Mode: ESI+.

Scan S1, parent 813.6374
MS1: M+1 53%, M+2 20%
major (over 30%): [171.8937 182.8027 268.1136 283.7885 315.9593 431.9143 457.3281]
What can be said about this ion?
The ion is C49H90KO6+. Another ion of the same compound would help confirm this. Some main peaks are unassigned, so the spectrum may be mixed. Observed at 44.9 min. Collision energy 30.

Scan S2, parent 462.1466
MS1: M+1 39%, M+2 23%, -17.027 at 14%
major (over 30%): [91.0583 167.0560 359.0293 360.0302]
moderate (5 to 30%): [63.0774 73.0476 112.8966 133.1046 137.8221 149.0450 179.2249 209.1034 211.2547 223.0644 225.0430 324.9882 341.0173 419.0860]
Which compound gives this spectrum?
Reads as siloxane background ion. Estimated probability 0.95. Observed at 44.8 min. Collision energy 30.

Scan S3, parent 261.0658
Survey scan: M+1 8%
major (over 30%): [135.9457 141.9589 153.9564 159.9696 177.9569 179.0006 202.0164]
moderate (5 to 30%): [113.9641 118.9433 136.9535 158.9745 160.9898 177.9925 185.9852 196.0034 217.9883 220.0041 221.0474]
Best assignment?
Probably not a sample metabolite as such: iron adduct ion, FeC9H19NO4+. Estimated probability 0.83. Observed at 44.8 min. Collision energy 30.

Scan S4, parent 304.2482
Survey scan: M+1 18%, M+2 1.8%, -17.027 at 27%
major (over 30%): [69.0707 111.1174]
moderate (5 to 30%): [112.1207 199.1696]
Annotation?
Likely 2,2,4-Trimethyl-1,3-pentadienol diisobutyrate, CC(C)C(=O)OCC(C)(C)C(OC(=O)C(C)C)C(C)C (C16H30O4, [M+NH4]+). Class: Carboxylic acids and derivatives. Estimated probability 0.87. Observed at 44.8 min. Collision energy 30.
Candidates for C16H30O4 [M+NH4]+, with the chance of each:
- 2,2,4-Trimethyl-1,3-pentadienol diisobutyrate, CC(C)C(=O)OCC(C)(C)C(OC(=O)C(C)C)C(C)C (87%)
- (3-butanoyloxy-2,2,4-trimethylpentyl) butanoate, CCCC(=O)OCC(C)(C)C(OC(=O)CCC)C(C)C (4%)
- other (9%)
Fragment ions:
- 69.0707 C5H9+
- 111.1174 C8H15+ (loss of C8H19NO4)
- 199.1696 C12H23O2+ (loss of C4H11NO2)

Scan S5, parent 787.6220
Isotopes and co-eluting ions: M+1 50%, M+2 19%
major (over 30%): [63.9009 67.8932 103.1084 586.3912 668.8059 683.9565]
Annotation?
The ion is C47H88KO6+. Another ion of the same compound would help confirm this. Some main peaks are unassigned, so the spectrum may be mixed. Observed at 44.9 min. Collision energy 30.

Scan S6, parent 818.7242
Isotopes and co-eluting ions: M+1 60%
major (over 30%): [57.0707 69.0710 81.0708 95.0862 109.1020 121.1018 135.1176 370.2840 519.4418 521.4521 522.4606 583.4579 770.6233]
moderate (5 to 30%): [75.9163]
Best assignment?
Tentative composition C51H96NO6+. Observed at 44.9 min. Collision energy 30.
Fragment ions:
- 57.0707 C4H9+
- 69.0710 C5H9+
- 81.0708 C6H9+
- 95.0862 C7H11+
- 109.1020 C8H13+
- 121.1018 C9H13+
- 135.1176 C10H15+
- 519.4418 C33H59O4+

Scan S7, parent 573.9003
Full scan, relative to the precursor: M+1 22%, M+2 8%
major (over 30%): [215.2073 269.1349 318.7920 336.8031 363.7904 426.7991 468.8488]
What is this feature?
Reads as inorganic or metal-containing ion. Estimated probability 0.80. Observed at 44.9 min. Collision energy 30.

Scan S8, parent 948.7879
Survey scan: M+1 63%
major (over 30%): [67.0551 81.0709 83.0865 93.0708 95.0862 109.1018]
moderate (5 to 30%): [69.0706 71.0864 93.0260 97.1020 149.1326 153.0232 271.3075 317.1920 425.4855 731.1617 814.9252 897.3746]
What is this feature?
Not annotated. Observed at 44.9 min. Collision energy 30.

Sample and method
Study organism: Reticulitermes speratus
Instrument: Q Exactive
Sample: isolate: SQMC_MT548; tissue: Secondary queen midgut content; organism: Reticulitermes speratus; sex: female
Repository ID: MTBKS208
